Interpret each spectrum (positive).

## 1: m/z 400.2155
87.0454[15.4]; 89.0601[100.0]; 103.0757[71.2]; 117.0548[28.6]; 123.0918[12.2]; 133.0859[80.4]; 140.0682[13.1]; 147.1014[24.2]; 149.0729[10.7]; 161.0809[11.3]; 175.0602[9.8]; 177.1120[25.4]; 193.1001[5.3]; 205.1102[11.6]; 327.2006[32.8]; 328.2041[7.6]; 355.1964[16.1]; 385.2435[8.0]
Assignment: By mass alone: 123.0918 C7H11N2+, 117.0548 C5H9O3+, 103.0757 C5H11O2+, 89.0601 C4H9O2+. It comes off at 2.7 min.

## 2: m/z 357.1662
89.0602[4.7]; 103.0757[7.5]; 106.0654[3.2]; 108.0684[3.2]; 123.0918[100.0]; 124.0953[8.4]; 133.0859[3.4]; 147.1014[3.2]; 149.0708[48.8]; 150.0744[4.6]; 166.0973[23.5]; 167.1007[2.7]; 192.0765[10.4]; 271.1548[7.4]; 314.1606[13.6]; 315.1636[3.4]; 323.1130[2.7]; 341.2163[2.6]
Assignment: Tentative composition C17H21N6O3+. Estimated probability 0.53. It comes off at 2.7 min.
Assigned peaks: m/z 103.0757 C5H11O2+ | m/z 123.0918 C7H11N2+ | m/z 149.0708 C8H9N2O+ | m/z 166.0973 C8H12N3O+ | m/z 192.0765 C9H10N3O2+ | m/z 271.1548 C15H19N4O+ (loss of C2H2N2O2) | m/z 314.1606 C16H20N5O2+ (loss of HNCO)

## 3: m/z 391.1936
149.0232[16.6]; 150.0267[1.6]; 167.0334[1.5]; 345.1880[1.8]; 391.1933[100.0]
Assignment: Likely formula C16H32O9 ([M+Na]+, ion C16H32NaO9+). Likely class: Carboxylic acids and derivatives. This ion alone may not settle the call. Estimated probability 0.84. It comes off at 2.7 min.
Assigned peaks: m/z 149.0232 C8H5O3+ | m/z 167.0334 C8H7O4+ | m/z 345.1880 C15H30NaO7+ (loss of CH2O2) | m/z 391.1933 C16H32NaO9+ (precursor)

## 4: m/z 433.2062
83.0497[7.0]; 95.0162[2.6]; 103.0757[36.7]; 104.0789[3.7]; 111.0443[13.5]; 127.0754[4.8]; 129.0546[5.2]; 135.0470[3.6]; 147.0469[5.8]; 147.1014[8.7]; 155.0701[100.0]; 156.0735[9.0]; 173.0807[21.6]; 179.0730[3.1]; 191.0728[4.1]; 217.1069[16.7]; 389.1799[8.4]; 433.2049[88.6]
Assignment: By mass alone: 111.0443 C6H7O2+, 103.0757 C5H11O2+, 83.0497 C5H7O+. It comes off at 2.7 min.

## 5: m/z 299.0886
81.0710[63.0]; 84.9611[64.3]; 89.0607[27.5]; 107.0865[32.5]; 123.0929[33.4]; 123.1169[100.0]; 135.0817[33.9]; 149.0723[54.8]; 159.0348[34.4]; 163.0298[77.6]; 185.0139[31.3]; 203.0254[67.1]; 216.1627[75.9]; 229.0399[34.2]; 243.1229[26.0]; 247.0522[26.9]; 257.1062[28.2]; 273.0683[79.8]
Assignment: Unassigned. It comes off at 2.7 min.

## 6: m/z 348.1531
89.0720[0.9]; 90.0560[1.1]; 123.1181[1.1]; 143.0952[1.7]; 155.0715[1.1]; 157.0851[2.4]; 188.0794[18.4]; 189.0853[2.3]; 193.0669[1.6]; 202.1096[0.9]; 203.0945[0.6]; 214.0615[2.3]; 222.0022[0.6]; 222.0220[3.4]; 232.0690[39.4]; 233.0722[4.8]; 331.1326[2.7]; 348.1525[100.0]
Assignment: Tentative formulas, best first: C15H23N3NaO5+ (59% of fragment height). It comes off at 2.7 min.

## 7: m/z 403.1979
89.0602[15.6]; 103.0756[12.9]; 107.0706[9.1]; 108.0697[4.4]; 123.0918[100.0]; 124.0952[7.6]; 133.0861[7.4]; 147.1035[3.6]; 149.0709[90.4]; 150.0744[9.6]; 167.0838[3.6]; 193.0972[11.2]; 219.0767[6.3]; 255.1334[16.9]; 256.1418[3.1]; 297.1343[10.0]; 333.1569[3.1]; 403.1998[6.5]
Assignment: Tentative formulas, best first: C20H27N4O5+ (84% of fragment height). By mass alone: 123.0918 C7H11N2+, 107.0706 C4H11O3+, 103.0756 C5H11O2+, 89.0602 C4H9O2+. It comes off at 2.7 min.

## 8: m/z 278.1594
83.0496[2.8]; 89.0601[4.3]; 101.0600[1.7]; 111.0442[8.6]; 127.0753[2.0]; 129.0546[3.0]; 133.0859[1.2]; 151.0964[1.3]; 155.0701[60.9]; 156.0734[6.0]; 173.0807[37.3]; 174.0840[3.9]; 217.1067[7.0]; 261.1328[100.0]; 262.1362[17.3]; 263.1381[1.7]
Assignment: Tentatively 1,4,7,10-tetraoxacyclohexadecane-11,16-dione, O=C1CCCCC(=O)OCCOCCOCCO1 (C12H20O6, [M+NH4]+). Estimated probability 0.61. It comes off at 2.7 min.
Ranked candidates for C12H20O6 [M+NH4]+: 1,4,7,10-tetraoxacyclohexadecane-11,16-dione, O=C1CCCCC(=O)OCCOCCOCCO1: 0.61 | other: 0.39
Assigned peaks: m/z 89.0601 C4H9O2+ | m/z 111.0442 C6H7O2+ | m/z 173.0807 C8H13O4+ | m/z 217.1067 C10H17O5+ (loss of C2H7NO) | m/z 261.1328 C12H21O6+ (loss of NH3)

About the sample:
Organism or sample type: Homo sapiens
Instrument: Q Exactive
Preparation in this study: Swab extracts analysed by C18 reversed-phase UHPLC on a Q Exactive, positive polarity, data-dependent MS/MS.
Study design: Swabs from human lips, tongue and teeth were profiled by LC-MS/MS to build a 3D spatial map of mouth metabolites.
Method: C18 RP-UHPLC, Q Exactive, positive mode
Material: mouth swab
Data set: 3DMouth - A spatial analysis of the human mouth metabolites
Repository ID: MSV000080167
